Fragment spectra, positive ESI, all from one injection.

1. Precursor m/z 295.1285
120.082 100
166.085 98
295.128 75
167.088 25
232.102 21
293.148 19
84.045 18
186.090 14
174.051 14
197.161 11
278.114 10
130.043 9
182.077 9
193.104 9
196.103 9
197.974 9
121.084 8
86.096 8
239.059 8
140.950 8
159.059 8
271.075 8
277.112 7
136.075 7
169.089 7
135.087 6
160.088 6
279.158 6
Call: Ion formula C14H19N2O5+; adduct and structure open. RT = 2.3 min

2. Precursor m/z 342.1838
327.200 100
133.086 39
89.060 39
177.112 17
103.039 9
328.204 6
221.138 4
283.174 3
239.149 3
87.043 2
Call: Reads as magnesium adduct ion (MgC18H28N3S+). RT = 2.5 min

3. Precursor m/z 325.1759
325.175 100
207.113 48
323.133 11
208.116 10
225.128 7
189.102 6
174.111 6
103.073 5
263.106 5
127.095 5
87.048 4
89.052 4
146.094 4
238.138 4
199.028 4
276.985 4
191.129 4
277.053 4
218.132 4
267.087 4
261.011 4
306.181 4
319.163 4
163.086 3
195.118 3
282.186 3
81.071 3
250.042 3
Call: Tentative composition C16H25N2O5+. RT = 2.3 min.
Fragment ions: 163.086: C9H11N2O+ (C7H14O4 lost); 174.111: C8H16NO3+ (C8H9NO2 lost); 189.102: C11H13N2O+ (C5H12O4 lost); 207.113: C11H15N2O2+ (C5H10O3 lost); 325.175: C16H25N2O5+ precursor

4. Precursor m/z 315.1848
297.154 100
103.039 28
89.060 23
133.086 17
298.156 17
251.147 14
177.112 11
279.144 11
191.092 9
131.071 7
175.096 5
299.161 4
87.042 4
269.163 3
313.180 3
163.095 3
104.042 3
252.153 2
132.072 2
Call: Reads as magnesium adduct ion (MgC15H31O3S+). RT = 2.3 min

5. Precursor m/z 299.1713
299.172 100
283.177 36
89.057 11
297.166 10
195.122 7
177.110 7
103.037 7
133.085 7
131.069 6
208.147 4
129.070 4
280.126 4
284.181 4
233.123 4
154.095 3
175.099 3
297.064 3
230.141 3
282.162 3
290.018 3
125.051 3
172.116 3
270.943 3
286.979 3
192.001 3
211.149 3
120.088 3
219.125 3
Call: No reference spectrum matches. Formula candidates: C13H23N4O4+ (59% of fragment height). RT = 2.4 min

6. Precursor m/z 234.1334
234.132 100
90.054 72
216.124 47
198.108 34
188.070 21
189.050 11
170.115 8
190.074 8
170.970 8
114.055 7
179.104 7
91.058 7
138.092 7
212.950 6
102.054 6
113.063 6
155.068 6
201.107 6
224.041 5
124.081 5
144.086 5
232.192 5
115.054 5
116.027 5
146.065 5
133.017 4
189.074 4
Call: Ion formula C10H20NO5+; adduct and structure open. RT = 2.2 min

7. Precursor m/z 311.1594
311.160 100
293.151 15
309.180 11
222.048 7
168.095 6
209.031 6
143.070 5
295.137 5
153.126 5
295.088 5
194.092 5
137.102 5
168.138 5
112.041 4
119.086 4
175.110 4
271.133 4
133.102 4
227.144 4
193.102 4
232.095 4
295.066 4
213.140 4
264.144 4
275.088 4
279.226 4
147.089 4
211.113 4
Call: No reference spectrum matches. No confident formula. Small ions: 168.138 C10H18NO+, 143.070 C7H11O3+, 119.086 C9H11+. RT = 2.5 min

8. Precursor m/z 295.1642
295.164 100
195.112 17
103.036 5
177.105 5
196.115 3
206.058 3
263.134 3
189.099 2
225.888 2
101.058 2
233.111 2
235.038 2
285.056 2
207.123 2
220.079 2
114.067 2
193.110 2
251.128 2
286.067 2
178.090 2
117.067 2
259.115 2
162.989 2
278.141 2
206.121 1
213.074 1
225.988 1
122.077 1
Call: Tentative composition C15H23N2O4+. This scan alone may not settle the call. RT = 2.4 min

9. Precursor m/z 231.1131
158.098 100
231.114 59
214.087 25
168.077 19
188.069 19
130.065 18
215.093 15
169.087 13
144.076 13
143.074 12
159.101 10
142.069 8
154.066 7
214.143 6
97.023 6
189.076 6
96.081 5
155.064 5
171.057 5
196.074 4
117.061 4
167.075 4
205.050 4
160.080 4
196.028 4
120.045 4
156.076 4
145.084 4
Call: Ion formula C13H15N2O2+; adduct and structure open. This scan alone may not settle the call. RT = 2.4 min

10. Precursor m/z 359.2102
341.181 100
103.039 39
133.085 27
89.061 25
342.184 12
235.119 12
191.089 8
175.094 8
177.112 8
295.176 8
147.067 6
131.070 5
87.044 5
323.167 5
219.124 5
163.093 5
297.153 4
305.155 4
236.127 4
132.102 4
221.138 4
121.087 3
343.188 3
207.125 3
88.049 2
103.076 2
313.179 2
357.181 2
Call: Reads as magnesium adduct ion (MgC17H35O4S+). RT = 2.5 min

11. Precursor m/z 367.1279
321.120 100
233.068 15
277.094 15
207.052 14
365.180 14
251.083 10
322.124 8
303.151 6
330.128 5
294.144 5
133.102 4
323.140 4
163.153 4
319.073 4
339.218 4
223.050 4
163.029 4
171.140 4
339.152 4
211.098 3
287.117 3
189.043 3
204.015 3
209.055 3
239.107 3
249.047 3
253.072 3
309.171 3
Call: Tentative composition C20H19N2O5+. This scan alone may not settle the call. RT = 2.3 min

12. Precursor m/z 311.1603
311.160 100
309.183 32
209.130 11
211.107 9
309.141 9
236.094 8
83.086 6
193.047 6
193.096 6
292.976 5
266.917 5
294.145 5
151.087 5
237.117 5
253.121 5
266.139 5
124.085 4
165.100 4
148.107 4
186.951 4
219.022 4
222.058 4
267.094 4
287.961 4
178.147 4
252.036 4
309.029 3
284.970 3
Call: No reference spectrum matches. No confident formula. Precursor loses CH3NO to 266.139. Small ions: 83.086 C6H11+. RT = 2.5 min

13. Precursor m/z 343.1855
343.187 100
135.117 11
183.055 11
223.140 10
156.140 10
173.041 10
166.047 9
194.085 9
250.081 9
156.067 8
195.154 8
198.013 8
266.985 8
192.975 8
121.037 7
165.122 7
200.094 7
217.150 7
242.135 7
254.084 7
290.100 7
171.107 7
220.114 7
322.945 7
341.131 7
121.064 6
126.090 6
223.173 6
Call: Ion formula C16H27N2O6+; adduct and structure open. This scan alone may not settle the call. RT = 2.2 min

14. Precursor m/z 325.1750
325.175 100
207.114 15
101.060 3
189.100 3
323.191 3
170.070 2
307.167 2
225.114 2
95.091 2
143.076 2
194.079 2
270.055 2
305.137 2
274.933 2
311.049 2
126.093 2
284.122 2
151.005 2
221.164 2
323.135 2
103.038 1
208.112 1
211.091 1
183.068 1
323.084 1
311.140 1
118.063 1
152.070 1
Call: Tentative composition C16H25N2O5+. This scan alone may not settle the call. RT = 2.4 min

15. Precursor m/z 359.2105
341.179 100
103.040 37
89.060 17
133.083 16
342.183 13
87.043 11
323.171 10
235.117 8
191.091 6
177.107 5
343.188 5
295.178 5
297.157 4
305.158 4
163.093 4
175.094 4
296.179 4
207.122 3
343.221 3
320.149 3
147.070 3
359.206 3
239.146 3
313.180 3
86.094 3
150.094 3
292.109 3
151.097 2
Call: Reads as magnesium adduct ion (MgC17H35O4S+). RT = 2.5 min

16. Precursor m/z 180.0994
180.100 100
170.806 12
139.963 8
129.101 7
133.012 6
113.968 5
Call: Tentative composition C8H15NNaO2+. This scan alone may not settle the call. RT = 2.4 min

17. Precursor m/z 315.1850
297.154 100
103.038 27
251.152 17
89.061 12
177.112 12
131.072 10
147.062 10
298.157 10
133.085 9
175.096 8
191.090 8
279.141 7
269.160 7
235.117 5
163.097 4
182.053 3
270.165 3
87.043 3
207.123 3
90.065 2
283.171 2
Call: Reads as magnesium adduct ion (MgC15H31O3S+). RT = 2.3 min

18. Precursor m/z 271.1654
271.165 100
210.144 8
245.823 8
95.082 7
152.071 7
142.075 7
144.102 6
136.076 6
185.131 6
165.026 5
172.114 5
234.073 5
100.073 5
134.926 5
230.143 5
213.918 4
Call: Tentative composition C13H23N2O4+. This ion alone may not settle the call. RT = 2.3 min

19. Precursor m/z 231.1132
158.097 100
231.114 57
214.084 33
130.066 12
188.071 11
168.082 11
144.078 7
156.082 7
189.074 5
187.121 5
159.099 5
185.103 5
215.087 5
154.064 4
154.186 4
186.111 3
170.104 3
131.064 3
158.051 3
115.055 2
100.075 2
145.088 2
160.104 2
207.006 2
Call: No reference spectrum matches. No confident formula. Small ions: 158.097 C11H12N+, 130.066 C9H8N+. RT = 2.4 min

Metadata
Sample origin: Homo sapiens
Mass spectrometer: maXis impact HD
Study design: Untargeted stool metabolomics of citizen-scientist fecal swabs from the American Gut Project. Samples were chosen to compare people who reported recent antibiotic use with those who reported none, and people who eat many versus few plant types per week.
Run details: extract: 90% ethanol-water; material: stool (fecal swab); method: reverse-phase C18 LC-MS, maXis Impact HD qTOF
Dataset: American Gut Phase 1 - Metabolomics
Repository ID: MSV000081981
